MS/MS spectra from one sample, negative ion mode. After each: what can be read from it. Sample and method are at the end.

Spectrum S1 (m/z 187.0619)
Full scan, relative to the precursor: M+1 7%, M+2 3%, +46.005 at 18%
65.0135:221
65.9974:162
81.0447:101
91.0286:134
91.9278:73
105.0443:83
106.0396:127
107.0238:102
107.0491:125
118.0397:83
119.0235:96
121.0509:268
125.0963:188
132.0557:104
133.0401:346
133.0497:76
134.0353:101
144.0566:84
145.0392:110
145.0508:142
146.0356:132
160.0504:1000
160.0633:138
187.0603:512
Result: Losses from the precursor: HCN to 160.0504, C2H2O to 145.0508. Low-mass fragments fit 144.0566 C8H6N3-. No confident formula. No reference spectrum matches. Observed at 472 s.

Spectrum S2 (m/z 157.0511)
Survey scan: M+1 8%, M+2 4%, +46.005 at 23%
65.0133:255 (C3HN2- loss of C5H4N2)
89.0133:165
91.0290:151 (C5H3N2- loss of C3H2N2)
106.0398:48
115.0290:389
116.0241:114
130.0400:1000 (C7H4N3- loss of HCN)
157.0511:773 (C8H5N4- precursor)
Result: C8H5N4-; most likely C8H6N4 as [M-H]-. No structure assigned. Estimated probability 0.86. Observed at 477 s.

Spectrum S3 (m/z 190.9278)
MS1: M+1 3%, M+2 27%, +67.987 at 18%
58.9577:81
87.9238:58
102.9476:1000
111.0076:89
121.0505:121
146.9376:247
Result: Reads as inorganic or metal-containing ion. Estimated probability 0.80. Observed at 419 s.

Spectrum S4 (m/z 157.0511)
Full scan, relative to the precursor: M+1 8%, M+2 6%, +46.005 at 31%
65.0132:250
89.0132:164
89.0232:60
91.0285:132
115.0291:373
115.0494:44
116.0239:126
130.0399:1000 (C7H4N3- loss of HCN)
157.0509:742 (C8H5N4- precursor)
Result: C8H5N4-; most likely C8H6N4 as [M-H]-. No structure assigned. Estimated probability 0.86. Observed at 457 s.

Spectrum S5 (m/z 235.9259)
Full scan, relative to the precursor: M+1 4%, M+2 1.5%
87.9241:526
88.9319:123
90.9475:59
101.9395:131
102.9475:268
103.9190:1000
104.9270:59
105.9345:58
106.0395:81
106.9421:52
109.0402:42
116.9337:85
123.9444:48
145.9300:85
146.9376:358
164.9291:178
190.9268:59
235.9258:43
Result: Reads as inorganic or metal-containing ion. Estimated probability 0.80. Observed at 408 s.

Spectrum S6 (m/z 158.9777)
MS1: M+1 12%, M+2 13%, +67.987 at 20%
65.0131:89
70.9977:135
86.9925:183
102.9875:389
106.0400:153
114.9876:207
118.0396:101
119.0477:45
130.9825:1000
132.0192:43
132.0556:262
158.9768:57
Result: Probably not a sample metabolite as such: magnesium adduct ion, MgC2N4O2Na-. Estimated probability 0.54. Observed at 402 s.

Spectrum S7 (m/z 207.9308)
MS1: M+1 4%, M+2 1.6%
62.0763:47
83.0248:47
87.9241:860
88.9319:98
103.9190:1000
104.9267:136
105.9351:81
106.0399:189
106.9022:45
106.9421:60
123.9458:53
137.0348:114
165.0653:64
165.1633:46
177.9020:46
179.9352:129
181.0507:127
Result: Reads as inorganic or metal-containing ion. Estimated probability 0.80. Observed at 451 s.

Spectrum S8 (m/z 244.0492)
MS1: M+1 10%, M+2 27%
57.0312:95
90.9337:94
137.0345:122 (C6H5N2O2- loss of C3H6ClNO)
165.0654:113 (C8H9N2O2- loss of CH2ClNO)
208.0724:1000 (C9H10N3O3- loss of HCl)
209.9034:92
217.0712:108
241.9986:105
Result: Tentatively N'-(4-nitrophenyl)propanehydrazide, CCC(=O)NNc1ccc([N+](=O)[O-])cc1 (C9H11N3O3, [M+Cl]-). Class: Benzene and substituted derivatives. Another ion of the same compound would help confirm this. Estimated probability 0.66. Observed at 426 s.

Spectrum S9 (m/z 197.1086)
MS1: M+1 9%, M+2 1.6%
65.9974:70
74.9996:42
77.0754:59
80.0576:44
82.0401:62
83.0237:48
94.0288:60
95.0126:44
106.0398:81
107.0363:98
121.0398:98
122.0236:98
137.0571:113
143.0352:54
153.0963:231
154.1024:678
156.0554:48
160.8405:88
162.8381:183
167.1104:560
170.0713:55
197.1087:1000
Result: Losses from the precursor: HNCO to 154.1024. No confident formula. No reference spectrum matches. Observed at 423 s.

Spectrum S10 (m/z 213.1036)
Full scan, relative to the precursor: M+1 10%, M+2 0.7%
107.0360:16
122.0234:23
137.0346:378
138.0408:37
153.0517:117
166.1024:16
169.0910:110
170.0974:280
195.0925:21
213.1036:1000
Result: Losses from the precursor: HNCO to 170.0974. Low-mass fragments fit 170.0974 C12H12N-. No confident formula. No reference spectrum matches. Observed at 429 s.

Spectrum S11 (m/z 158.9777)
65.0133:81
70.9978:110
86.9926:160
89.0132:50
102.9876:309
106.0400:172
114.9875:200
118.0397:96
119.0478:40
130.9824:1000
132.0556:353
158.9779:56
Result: Probably not a sample metabolite as such: magnesium adduct ion, MgC2N4O2Na-. Estimated probability 0.54. The spectrum may be mixed. Observed at 434 s.

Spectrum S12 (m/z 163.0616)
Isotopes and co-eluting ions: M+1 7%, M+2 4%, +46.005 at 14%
65.0133:187 (C3HN2- loss of C4H6N2O)
65.9972:104
66.0085:100
67.0288:59
81.0446:72 (C4H5N2- loss of C3H2N2O)
82.0399:594 (C3H4N3- loss of C4H3NO)
83.0237:84
91.0290:75 (C5H3N2- loss of C2H4N2O)
92.0242:65 (C4H2N3- loss of C3H5NO)
93.0444:67
95.0236:60
95.0602:50 (C5H7N2- loss of C2N2O)
97.0395:54 (C4H5N2O- loss of C3H2N2)
106.0397:104 (C5H4N3- loss of C2H3NO)
108.0551:41
109.0396:55 (C5H5N2O- loss of C2H2N2)
118.0397:59 (C6H4N3- loss of CH3NO)
119.0241:50
120.0553:198 (C6H6N3- loss of HNCO)
121.0395:307 (C6H5N2O- loss of CH2N2)
121.0507:1000 (C5H5N4- loss of C2H2O)
122.0349:70 (C5H4N3O- loss of C2H3N)
133.0513:42 (C6H5N4- loss of CH2O)
136.0503:617 (C6H6N3O- loss of HCN)
146.0348:130 (C7H4N3O- loss of NH3)
163.0617:392 (C7H7N4O- precursor)
Result: Best ion formula, uncertain: C7H7N4O-. This spectrum alone may not be enough to confirm it. Estimated probability 0.69. Observed at 474 s.

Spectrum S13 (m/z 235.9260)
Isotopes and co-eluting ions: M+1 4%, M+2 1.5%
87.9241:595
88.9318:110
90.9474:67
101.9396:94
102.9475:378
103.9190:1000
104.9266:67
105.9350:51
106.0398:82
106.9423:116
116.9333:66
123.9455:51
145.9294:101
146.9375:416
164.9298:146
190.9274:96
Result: Reads as inorganic or metal-containing ion. Estimated probability 0.80. Observed at 377 s.

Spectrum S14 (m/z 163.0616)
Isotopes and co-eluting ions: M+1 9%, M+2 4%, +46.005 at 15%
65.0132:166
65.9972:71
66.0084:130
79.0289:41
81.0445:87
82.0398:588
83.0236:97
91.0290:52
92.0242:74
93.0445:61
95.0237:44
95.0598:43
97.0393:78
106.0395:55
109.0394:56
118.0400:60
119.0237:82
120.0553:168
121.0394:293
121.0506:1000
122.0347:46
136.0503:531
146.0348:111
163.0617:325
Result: Losses from the precursor: NH3 to 146.0348, HCN to 136.0503, C2H2O to 121.0506, HNCO to 120.0553. Low-mass fragments fit 121.0506 C4H9O4-. No confident formula. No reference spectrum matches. Observed at 422 s.

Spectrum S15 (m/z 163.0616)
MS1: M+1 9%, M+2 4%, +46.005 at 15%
65.0131:145
65.9973:63 (C3NO- loss of C4H7N3)
66.0085:184
81.0446:110 (C4H5N2- loss of C3H2N2O)
82.0398:588 (C3H4N3- loss of C4H3NO)
83.0239:88 (C3H3N2O- loss of C4H4N2)
91.0290:57 (C5H3N2- loss of C2H4N2O)
93.0446:41 (C5H5N2- loss of C2H2N2O)
95.0233:61
95.0602:70 (C5H7N2- loss of C2N2O)
97.0392:88
106.0397:68
109.0397:97 (C5H5N2O- loss of C2H2N2)
118.0398:77 (C6H4N3- loss of CH3NO)
119.0241:47
120.0424:43
120.0554:110 (C6H6N3- loss of HNCO)
121.0395:348 (C6H5N2O- loss of CH2N2)
121.0506:1000 (C5H5N4- loss of C2H2O)
133.0505:50 (C6H5N4- loss of CH2O)
136.0394:68
136.0504:517 (C6H6N3O- loss of HCN)
146.0349:114 (C7H4N3O- loss of NH3)
163.0613:355 (C7H7N4O- precursor)
Result: Best ion formula, uncertain: C7H7N4O-. This spectrum alone may not be enough to confirm it. Estimated probability 0.69. Observed at 442 s.

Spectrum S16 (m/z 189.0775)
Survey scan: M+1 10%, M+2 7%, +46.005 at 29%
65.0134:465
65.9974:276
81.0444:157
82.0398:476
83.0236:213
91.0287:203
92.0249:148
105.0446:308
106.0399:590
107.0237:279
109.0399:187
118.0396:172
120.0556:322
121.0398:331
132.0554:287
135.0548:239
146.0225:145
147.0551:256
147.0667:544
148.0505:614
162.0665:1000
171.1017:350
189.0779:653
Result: Losses from the precursor: HCN to 162.0665, C2H2O to 147.0667. Low-mass fragments fit 147.0667 C7H7N4-, 121.0398 C6H5N2O-, 109.0399 C5H5N2O-, 92.0249 C4H2N3-. No confident formula. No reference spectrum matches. Observed at 470 s.

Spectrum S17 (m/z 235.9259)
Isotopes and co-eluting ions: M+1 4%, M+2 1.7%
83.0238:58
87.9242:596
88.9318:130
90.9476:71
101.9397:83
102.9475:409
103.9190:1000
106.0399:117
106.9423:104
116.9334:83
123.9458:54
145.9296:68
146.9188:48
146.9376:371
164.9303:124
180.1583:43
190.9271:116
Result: Reads as inorganic or metal-containing ion. Estimated probability 0.80. Observed at 440 s.

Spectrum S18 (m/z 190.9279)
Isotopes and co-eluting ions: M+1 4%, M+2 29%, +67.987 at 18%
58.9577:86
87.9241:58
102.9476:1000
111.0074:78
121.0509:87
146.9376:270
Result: Reads as inorganic or metal-containing ion. Estimated probability 0.80. Observed at 398 s.

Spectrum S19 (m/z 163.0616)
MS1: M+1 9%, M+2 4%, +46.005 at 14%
65.0132:194
65.9973:84
66.0084:131
67.0290:95 (C3H3N2- loss of C4H4N2O)
81.0446:120 (C4H5N2- loss of C3H2N2O)
82.0399:693 (C3H4N3- loss of C4H3NO)
83.0239:86 (C3H3N2O- loss of C4H4N2)
91.0292:64 (C5H3N2- loss of C2H4N2O)
92.0237:68
92.9801:43
93.0443:50
95.0238:61 (C4H3N2O- loss of C3H4N2)
95.0603:56 (C5H7N2- loss of C2N2O)
97.0397:82 (C4H5N2O- loss of C3H2N2)
106.0394:125
109.0394:91 (C5H5N2O- loss of C2H2N2)
110.1307:50
120.0556:200 (C6H6N3- loss of HNCO)
121.0395:307 (C6H5N2O- loss of CH2N2)
121.0507:1000 (C5H5N4- loss of C2H2O)
122.0342:62
136.0393:88
136.0503:606 (C6H6N3O- loss of HCN)
146.0349:165 (C7H4N3O- loss of NH3)
163.0616:422 (C7H7N4O- precursor)
Result: Best ion formula, uncertain: C7H7N4O-. This spectrum alone may not be enough to confirm it. Estimated probability 0.72. Observed at 401 s.

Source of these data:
Organism: Homo sapiens
Acquired on: Thermo Q Exactive HF hybrid Orbitrap
Material: stool
Method: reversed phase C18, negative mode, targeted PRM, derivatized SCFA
Clinical group: peanut allergy
Time: mid-childhood
Sample metadata: chromatography: Reversed phase; Acquity BEH C18 (150 x 2mm, 1.7um); treatment: peanut allergy_mid-childhood
Data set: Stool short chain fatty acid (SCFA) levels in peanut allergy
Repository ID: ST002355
